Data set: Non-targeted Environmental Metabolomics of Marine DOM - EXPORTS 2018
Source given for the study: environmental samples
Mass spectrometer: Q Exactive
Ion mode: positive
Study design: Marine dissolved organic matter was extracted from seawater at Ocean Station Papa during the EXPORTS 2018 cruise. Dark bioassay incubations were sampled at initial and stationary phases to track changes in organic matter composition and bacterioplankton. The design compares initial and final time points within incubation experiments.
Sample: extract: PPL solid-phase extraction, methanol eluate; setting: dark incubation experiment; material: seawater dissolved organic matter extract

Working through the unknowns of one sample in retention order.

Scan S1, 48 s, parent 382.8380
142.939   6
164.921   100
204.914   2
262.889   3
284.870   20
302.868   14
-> Reads as inorganic or metal-containing ion.

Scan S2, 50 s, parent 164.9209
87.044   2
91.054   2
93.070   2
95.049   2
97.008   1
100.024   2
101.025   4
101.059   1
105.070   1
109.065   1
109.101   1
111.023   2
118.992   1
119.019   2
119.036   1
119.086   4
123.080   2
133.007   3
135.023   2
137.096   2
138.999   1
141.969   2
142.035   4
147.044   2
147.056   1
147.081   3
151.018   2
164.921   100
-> No formula scored well. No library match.

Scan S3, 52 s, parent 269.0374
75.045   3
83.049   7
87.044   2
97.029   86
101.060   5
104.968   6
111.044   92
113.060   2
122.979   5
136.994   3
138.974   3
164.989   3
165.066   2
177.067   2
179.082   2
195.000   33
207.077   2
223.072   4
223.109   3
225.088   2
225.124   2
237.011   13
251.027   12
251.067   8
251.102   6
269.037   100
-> Neutral losses: H2O to 251.027, CH4O to 237.011. No formula scored well. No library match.

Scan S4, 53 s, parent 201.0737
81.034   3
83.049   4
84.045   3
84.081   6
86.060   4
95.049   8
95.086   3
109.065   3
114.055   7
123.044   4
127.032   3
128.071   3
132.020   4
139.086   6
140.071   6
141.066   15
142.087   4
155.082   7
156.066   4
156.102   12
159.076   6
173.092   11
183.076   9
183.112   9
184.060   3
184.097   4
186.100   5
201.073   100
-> By mass alone: 156.066 C7H10NO3+, 155.082 C7H11N2O2+, 141.066 C6H9N2O2+, 128.071 C6H10NO2+, 84.045 C4H6NO+. Often a marker: 84.045 (glutamate or glutamine fragment); isomers are possible. No formula scored well. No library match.

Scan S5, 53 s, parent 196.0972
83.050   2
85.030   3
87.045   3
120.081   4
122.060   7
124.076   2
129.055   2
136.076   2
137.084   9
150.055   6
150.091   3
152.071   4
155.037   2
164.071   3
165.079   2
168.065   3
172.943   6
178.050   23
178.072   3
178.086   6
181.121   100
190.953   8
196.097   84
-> Ion formula C10H14NO3+; adduct and structure open.

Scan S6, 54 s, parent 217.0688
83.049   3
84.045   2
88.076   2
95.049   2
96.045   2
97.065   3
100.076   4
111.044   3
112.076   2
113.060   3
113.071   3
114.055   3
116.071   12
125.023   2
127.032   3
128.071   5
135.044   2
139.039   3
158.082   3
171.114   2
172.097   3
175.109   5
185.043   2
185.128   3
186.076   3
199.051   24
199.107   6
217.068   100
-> Best ion formula, uncertain: C7H14NaO6+. The call may need more than this one scan.

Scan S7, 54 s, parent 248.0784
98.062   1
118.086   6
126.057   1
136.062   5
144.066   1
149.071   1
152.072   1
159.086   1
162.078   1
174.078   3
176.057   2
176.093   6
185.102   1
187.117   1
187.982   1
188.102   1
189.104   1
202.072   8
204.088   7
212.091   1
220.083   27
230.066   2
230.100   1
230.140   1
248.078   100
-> Tentatively 2-(7H-purin-6-ylamino)pentanedioic acid, O=C(O)CCC(Nc1ncnc2nc[nH]c12)C(=O)O (C10H11N5O4, [M+H-H2O]+).
Chance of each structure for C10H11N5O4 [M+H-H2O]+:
- 2-(7H-purin-6-ylamino)pentanedioic acid, O=C(O)CCC(Nc1ncnc2nc[nH]c12)C(=O)O 0.52
- none of these 0.48
Annotated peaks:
- 136.062 C5H6N5+
- 162.078 C7H8N5+
- 174.078 C8H8N5+
- 176.057 C7H6N5O+
- 176.093 C8H10N5+
- 202.072 C9H8N5O+
- 204.088 C9H10N5O+
- 220.083 C9H10N5O2+
- 248.078 C10H10N5O3+ (precursor)

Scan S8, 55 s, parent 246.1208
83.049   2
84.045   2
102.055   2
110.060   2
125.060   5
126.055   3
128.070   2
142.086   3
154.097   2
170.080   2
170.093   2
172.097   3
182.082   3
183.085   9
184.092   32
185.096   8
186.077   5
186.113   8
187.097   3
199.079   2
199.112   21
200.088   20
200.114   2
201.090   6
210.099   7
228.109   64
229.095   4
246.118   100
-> Neutral losses: H2O to 228.109, 2 H2O to 210.099. By mass alone: 172.097 C8H14NO3+, 125.060 C7H9O2+. No formula scored well. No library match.

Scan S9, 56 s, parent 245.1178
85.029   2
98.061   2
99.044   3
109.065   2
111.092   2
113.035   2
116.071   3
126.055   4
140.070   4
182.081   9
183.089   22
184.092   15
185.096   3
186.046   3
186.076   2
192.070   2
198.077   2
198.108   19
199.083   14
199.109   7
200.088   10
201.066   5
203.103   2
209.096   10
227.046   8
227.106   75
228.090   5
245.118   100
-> Neutral losses: H2O to 227.106, 2 H2O to 209.096. Tentative formulas, best first: C15H17O3+ (26% of fragment height). The first would be C15H16O3 as [M+H]+. If C15H17O3+: peaks explained: 227.106 C15H15O2+, 209.096 C15H13O+, 99.044 C5H7O2+. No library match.

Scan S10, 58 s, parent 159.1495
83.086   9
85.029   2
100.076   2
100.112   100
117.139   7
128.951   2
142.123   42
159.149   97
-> Likely N-(6-aminohexyl)acetamide, CC(=O)NCCCCCCN (C8H18N2O, [M+H]+).
Chance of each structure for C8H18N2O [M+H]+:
- N-(6-aminohexyl)acetamide, CC(=O)NCCCCCCN 0.74
- none of these 0.26
Annotated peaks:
- 83.086 C6H11+
- 100.112 C6H14N+ (*CCCCCCN)
- 117.139 C6H17N2+
- 142.123 C8H16NO+
- 159.149 C8H19N2O+ (precursor)

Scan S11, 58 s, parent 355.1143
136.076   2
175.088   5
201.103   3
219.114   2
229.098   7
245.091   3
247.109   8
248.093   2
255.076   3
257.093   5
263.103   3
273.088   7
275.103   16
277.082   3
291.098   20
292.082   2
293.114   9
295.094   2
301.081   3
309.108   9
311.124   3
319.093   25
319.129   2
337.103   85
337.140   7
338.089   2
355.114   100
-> Likely formula C15H18N2O8 ([M+H]+, ion C15H19N2O8+).
Chance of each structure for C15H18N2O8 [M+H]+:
- O=C(O)CCCC(NC=CC1=CC(C(=O)O)=NC(C(=O)O)C1)C(=O)O (in silico) 0.08
- Nc1c(CC(=O)O)c(N)c(CC(=O)O)c(CC(=O)O)c1CCC(=O)O 0.04
- Nc1c(CCC(=O)O)c(CC(=O)O)c(N)c(CC(=O)O)c1CC(=O)O 0.03
- none of these 0.85
Annotated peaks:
- 175.088 C10H11N2O+
- 229.098 C13H13N2O2+
- 247.109 C13H15N2O3+
- 255.076 C14H11N2O3+
- 257.093 C14H13N2O3+
- 273.088 C14H13N2O4+
- 275.103 C14H15N2O4+
- 291.098 C14H15N2O5+
- 293.114 C14H17N2O5+
- 309.108 C14H17N2O6+
- 319.093 C15H15N2O6+
- 337.103 C15H17N2O7+
- 355.114 C15H19N2O8+ (precursor)

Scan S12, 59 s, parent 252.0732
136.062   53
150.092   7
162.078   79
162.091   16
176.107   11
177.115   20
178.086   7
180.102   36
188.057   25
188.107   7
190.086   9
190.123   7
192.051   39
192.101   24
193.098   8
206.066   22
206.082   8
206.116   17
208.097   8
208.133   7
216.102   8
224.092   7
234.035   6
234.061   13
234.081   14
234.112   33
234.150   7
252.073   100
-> Best ion formula, uncertain: C9H10N5O4+. This scan alone may not settle the call.

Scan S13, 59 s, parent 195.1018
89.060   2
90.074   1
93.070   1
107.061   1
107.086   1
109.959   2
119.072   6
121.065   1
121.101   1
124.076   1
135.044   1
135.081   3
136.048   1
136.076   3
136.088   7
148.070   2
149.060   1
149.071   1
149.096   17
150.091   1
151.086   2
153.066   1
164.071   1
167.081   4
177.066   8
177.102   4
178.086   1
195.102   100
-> Ion formula C11H15O3+; adduct and structure open.

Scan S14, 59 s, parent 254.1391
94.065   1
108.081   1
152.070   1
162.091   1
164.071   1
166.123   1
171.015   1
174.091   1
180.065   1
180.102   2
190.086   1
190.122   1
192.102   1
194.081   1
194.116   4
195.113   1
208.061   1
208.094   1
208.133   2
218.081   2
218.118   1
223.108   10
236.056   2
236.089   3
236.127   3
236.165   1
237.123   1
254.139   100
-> Ion formula C13H20NO4+; adduct and structure open. Another ion of the same compound would help confirm this.

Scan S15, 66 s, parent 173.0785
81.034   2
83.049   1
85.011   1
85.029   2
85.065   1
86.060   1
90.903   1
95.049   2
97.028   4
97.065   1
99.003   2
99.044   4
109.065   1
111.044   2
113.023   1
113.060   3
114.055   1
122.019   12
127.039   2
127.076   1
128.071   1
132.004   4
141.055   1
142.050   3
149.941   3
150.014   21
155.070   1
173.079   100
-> Best ion formula, uncertain: C6H14NaO4+.

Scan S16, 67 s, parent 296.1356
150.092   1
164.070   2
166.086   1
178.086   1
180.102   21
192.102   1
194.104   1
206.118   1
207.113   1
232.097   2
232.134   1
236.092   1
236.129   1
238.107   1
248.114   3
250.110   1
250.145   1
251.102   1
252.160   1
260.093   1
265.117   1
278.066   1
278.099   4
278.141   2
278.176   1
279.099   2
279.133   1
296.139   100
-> By mass alone: 150.092 C9H12NO+. No formula scored well. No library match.

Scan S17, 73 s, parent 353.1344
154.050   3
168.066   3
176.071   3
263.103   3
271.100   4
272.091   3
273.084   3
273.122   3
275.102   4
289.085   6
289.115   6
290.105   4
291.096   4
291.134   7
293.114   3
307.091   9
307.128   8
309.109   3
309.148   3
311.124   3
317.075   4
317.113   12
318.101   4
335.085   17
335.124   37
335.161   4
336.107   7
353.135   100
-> Best ion formula, uncertain: C16H21N2O7+.
Annotated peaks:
- 154.050 C7H8NO3+
- 168.066 C8H10NO3+
- 176.071 C10H10NO2+
- 263.103 C13H15N2O4+
- 272.091 C15H14NO4+
- 273.122 C15H17N2O3+
- 275.102 C14H15N2O4+
- 289.115 C12H19NO7+•
- 291.134 C15H19N2O4+
- 293.114 C14H17N2O5+
- 307.128 C15H19N2O5+
- 309.109 C14H17N2O6+
- 311.124 C14H19N2O6+
- 317.113 C16H17N2O5+
- 335.124 C16H19N2O6+
- 336.107 C16H18NO7+
- 353.135 C16H21N2O7+ (precursor)

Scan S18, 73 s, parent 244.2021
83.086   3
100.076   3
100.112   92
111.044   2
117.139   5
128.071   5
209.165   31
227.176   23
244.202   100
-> Tentatively N'-(6-aminohexyl)hexanediamide, NCCCCCCNC(=O)CCCCC(N)=O (C12H25N3O2, [M+H]+).
Chance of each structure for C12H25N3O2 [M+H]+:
- N'-(6-aminohexyl)hexanediamide, NCCCCCCNC(=O)CCCCC(N)=O 0.52
- none of these 0.48
Annotated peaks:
- 100.112 C6H14N+
- 117.139 C6H17N2+
- 128.071 C6H10NO2+
- 209.165 C12H21N2O+
- 227.176 C12H23N2O2+
- 244.202 C12H26N3O2+ (precursor)

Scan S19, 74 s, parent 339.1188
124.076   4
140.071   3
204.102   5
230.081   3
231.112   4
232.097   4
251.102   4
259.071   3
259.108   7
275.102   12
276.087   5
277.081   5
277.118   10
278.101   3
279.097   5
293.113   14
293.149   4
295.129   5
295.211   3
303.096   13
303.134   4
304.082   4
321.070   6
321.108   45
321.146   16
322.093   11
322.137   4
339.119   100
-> Likely formula C15H18N2O7 ([M+H]+, ion C15H19N2O7+).
Annotated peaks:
- 124.076 C7H10NO+
- 140.071 C7H10NO2+
- 204.102 C12H14NO2+
- 230.081 C13H12NO3+
- 231.112 C13H15N2O2+
- 232.097 C13H14NO3+
- 251.102 C12H15N2O4+
- 259.071 C13H11N2O4+
- 259.108 C14H15N2O3+
- 276.087 C14H14NO5+
- 277.118 C14H17N2O4+
- 279.097 C13H15N2O5+
- 293.113 C14H17N2O5+
- 295.129 C14H19N2O5+
- 304.082 C15H14NO6+
- 321.108 C15H17N2O6+
- 322.093 C15H16NO7+
- 339.119 C15H19N2O7+ (precursor)
